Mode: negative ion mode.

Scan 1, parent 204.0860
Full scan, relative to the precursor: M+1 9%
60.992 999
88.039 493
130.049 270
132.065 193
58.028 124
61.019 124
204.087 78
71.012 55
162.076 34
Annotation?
Ion formula probably C8H14NO5-. This spectrum alone may not be enough to confirm it. Some main peaks are unassigned, so the spectrum may be mixed. Retention time: 269 s. Collision energy 35.

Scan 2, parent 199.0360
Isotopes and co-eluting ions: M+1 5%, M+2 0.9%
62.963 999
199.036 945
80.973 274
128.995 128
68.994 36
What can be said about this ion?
Ion formula probably C5H12O6P-. Some main peaks are unassigned, so the spectrum may be mixed. Retention time: 300 s. Collision energy 35.

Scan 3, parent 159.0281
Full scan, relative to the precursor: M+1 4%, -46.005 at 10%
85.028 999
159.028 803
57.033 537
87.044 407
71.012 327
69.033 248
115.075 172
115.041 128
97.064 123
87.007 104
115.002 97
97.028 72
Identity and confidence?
Ion formula probably C6H7O5-. This scan alone may not settle the call. Some main peaks are unassigned, so the spectrum may be mixed. Retention time: 321 s. Collision energy 35.

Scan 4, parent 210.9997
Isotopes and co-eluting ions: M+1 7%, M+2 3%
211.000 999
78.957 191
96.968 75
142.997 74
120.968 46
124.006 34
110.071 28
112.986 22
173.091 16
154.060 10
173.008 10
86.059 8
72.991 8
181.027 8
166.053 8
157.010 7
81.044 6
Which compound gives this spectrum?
Ion formula probably C5H8O7P-. This spectrum alone may not be enough to confirm it. Retention time: 385 s. Collision energy 35.

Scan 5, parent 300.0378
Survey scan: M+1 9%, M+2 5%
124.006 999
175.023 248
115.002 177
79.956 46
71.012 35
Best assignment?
Precursor loses C6H8O6 to 124.006. Tentative formulas, best first: C11H11ClN3O5- (88% of fragment height). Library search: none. Retention time: 433 s. Collision energy 35.

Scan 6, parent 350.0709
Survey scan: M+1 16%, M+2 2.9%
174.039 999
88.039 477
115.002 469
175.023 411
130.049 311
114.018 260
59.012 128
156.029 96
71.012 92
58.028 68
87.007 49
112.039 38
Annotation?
Ion formula probably C12H16NO11-. Retention time: 479 s. Collision energy 35.

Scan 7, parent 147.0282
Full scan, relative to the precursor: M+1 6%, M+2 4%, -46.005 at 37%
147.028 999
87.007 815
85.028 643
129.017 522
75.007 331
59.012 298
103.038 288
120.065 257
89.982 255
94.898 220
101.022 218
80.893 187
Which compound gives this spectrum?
Precursor loses H2O to 129.017, CO2 to 103.038, CH2O2 to 101.022, C2H4O2 to 87.007. No confident formula. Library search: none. Retention time: 723 s. Collision energy 35.

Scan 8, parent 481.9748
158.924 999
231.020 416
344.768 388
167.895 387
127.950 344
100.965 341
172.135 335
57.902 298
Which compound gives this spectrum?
Ion formula probably C9H15N3O14P3-. Some main peaks are unassigned, so the spectrum may be mixed. Retention time: 756 s. Collision energy 35.

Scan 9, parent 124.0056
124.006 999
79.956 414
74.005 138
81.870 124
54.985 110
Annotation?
Likely inorganic or metal-containing ion. The spectrum may be mixed. Retention time: 873 s. Collision energy 35.

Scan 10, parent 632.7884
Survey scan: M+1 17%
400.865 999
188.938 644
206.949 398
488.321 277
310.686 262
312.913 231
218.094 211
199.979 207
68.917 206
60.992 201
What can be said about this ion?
Likely inorganic or metal-containing ion. Retention time: 1102 s. Collision energy 35.

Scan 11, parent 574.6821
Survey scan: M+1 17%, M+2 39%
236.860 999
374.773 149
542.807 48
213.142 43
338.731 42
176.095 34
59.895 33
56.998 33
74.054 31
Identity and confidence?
Likely inorganic or metal-containing ion. Retention time: 1146 s. Collision energy 35.

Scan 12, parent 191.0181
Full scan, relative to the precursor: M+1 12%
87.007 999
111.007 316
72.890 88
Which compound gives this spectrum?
Ion formula C6H7O7-; adduct and structure open. This scan alone may not settle the call. Some main peaks are unassigned, so the spectrum may be mixed. Retention time: 1382 s. Collision energy 35.

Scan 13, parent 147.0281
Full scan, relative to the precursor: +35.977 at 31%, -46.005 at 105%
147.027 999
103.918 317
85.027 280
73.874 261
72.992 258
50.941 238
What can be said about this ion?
Likely inorganic or metal-containing ion. Retention time: 1417 s. Collision energy 35.

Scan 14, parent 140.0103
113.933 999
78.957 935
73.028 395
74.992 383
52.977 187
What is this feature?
Likely inorganic or metal-containing ion. The spectrum may be mixed. Retention time: 1535 s. Collision energy 35.

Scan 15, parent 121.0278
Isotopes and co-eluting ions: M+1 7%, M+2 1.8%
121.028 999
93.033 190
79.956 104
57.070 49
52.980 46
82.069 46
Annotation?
Precursor loses CO to 93.033. No confident formula. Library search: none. Retention time: 1648 s. Collision energy 35.

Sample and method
Species: Mus musculus
Acquired on: Thermo Q Exactive Orbitrap
Study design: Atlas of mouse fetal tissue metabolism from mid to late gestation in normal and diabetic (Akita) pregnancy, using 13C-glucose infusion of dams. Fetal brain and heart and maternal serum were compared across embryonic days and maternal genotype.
Sample: health: normal pregnancy (euglycemic); material: fetal brain; time: embryonic day 18; genotype: wild type dam; treatment: 13C-glucose infusion of dam for 3 hours
Dataset: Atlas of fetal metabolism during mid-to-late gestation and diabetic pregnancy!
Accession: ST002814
